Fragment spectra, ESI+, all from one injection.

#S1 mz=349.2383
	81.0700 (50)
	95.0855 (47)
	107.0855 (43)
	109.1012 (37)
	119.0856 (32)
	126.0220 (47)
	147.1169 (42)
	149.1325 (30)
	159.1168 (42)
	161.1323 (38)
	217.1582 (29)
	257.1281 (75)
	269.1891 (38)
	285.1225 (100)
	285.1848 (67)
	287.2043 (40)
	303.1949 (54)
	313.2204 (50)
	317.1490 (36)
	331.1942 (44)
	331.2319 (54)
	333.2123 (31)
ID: Ion formula probably C21H33O4+. Retention 3.6 min.
Candidates for C21H32O4 [M+H]+, with the chance of each: Alfadolone, CC12CC(=O)C3C(CCC4CC(O)CCC43C)C1CCC2C(=O)CO (0.09); CC(=O)C1(O)CCC2C3CCC4CC(O)CCC4(C)C3C(=O)CC21C (0.07); none of these (0.84)
Peak assignments: 303.1949: C19H27O3+ (C2H6O lost); 285.1848: C19H25O2+ (C2H8O2 lost); 269.1891: C19H25O+ (C2H8O3 lost); 217.1582: C15H21O+ (C6H12O3 lost); 161.1323: C12H17+ (C9H16O4 lost); 159.1168: C12H15+ (C9H18O4 lost); 149.1325: C11H17+; 147.1169: C11H15+; 119.0856: C9H11+; 109.1012: C8H13+; 107.0855: C8H11+; 95.0855: C7H11+; 81.0700: C6H9+

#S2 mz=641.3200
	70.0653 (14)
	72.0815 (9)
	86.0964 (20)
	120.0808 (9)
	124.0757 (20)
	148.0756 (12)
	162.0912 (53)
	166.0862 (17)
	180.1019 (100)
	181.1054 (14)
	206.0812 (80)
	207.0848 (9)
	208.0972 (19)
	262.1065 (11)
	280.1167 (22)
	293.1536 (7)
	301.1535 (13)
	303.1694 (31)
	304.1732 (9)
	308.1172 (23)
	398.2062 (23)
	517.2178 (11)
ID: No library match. No formula scored well. Fragments with one fitting formula: 120.0808 C8H10N+, 86.0964 C5H12N+, 72.0815 C4H10N+, 70.0653 C4H8N+. Retention 3.7 min.

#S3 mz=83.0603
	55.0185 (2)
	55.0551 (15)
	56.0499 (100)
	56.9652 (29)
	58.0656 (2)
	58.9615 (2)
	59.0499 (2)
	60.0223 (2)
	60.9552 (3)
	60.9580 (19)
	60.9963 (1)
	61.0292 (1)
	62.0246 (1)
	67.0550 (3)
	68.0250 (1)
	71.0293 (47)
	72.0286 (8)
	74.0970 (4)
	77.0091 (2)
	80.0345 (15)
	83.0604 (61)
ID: Composition C4H7N2+; not identified further. This scan alone may not settle the call. Retention 3.7 min.

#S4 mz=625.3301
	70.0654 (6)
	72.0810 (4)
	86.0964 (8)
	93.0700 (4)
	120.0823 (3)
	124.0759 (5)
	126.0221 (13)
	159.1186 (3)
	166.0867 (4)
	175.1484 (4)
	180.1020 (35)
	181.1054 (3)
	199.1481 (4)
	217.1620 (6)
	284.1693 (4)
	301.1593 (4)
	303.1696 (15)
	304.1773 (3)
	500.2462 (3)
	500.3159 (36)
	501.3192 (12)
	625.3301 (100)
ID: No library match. Formula candidates: C35H49N2O6S+ (97% of fragment height). Fragments with one fitting formula: 93.0700 C7H9+, 86.0964 C5H12N+, 72.0810 C4H10N+, 70.0654 C4H8N+. Retention 3.8 min.

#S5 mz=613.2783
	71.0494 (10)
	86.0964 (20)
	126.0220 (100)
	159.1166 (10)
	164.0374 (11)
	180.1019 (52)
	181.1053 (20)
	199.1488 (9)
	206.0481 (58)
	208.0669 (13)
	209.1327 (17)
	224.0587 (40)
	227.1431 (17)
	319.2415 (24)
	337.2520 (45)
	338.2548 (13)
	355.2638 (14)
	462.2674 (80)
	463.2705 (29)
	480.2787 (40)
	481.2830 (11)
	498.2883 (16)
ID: Ion formula probably C26H49N2O10S2+. Retention 3.8 min.
Peak assignments: 498.2883: C23H48NO6S2+ (C3HNO4 lost); 355.2638: C24H35O2+; 227.1431: C16H19O+; 224.0587: C7H14NO5S+; 208.0669: C10H12N2OS+•; 206.0481: C7H12NO4S+; 199.1488: C15H19+; 180.1019: C10H14NO2+; 164.0374: C5H10NO3S+; 159.1166: C12H15+; 126.0220: C2H8NO3S+; 86.0964: C5H12N+; 71.0494: C4H7O+

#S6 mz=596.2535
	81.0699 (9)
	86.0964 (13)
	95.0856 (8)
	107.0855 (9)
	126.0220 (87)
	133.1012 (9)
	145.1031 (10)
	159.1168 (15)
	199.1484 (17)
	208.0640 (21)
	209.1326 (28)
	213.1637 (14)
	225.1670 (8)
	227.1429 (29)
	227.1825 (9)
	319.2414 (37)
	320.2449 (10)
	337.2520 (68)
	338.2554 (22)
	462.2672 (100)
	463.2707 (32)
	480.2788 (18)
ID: [M+H]+ of C26H45NO10S2; a weak lead is 3-Sulfocholyltaurine, CC(CCC(=O)NCCS(=O)(=O)O)C1CCC2C3C(O)CC4CC(OS(=O)(=O)O)CCC4(C)C3CC(O)C12C or something close to it. Class: Steroids and steroid derivatives. Retention 3.8 min.
Candidates for C26H45NO10S2 [M+H]+, with the chance of each: 3-Sulfocholyltaurine, CC(CCC(=O)NCCS(=O)(=O)O)C1CCC2C3C(O)CC4CC(OS(=O)(=O)O)CCC4(C)C3CC(O)C12C (0.40); CC(CCC(=O)NCCS(=O)(=O)O)C1CCC2C3C(OS(=O)(=O)O)CC4CC(O)CCC4(C)C3CC(O)C12C (0.13); CC(CCC(=O)NCCS(=O)(=O)O)C1CCC2C3C(OS(=O)(=O)O)C(O)C4CC(O)CCC4(C)C3CCC12C (0.06); none of these (0.41)
Peak assignments: 462.2672: C22H40NO9+ (C4H6OS2 lost); 337.2520: C24H33O+; 319.2414: C24H31+; 227.1825: C14H27S+; 227.1429: C16H19O+; 225.1670: C14H25S+; 213.1637: C16H21+; 209.1326: C16H17+; 208.0640: C7H14NO4S+; 199.1484: C15H19+; 159.1168: C12H15+; 133.1012: C10H13+; 126.0220: C2H8NO3S+; 107.0855: C8H11+; 95.0856: C7H11+; 86.0964: C5H12N+; 81.0699: C6H9+

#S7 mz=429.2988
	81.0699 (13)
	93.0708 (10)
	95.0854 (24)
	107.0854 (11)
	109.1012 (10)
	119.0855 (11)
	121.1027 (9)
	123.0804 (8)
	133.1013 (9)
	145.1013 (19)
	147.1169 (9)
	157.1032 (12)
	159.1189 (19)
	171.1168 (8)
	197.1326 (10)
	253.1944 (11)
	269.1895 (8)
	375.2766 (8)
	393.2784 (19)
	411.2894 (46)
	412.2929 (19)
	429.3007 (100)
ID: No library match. No formula scored well. Neutral losses: H2O to 411.2894, 2 H2O to 393.2784. Fragments with one fitting formula: 171.1168 C13H15+, 147.1169 C11H15+, 145.1013 C11H13+, 133.1013 C10H13+, 119.0855 C9H11+, 109.1012 C8H13+, 107.0854 C8H11+, 95.0854 C7H11+, 93.0708 C7H9+, 81.0699 C6H9+. Retention 3.8 min.

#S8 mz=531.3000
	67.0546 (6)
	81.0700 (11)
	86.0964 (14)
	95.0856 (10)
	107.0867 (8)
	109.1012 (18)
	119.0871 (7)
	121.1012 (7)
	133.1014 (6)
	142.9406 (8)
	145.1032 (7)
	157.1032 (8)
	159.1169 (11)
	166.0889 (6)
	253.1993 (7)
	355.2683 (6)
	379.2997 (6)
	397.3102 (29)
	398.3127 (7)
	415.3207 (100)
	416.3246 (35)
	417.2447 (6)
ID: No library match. No formula scored well. Fragments with one fitting formula: 159.1169 C12H15+, 133.1014 C10H13+, 121.1012 C9H13+, 109.1012 C8H13+, 95.0856 C7H11+, 86.0964 C5H12N+, 81.0700 C6H9+, 67.0546 C5H7+. Retention 3.8 min.

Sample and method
Source: Mus musculus
Instrument: Q Exactive
Treatment: air (control)
Medium: high-fat diet
Material: feces
Method: RPLC positive mode Q Exactive
Time: age 16 weeks
Health: healthy
Genotype: Ldlr knockout
Data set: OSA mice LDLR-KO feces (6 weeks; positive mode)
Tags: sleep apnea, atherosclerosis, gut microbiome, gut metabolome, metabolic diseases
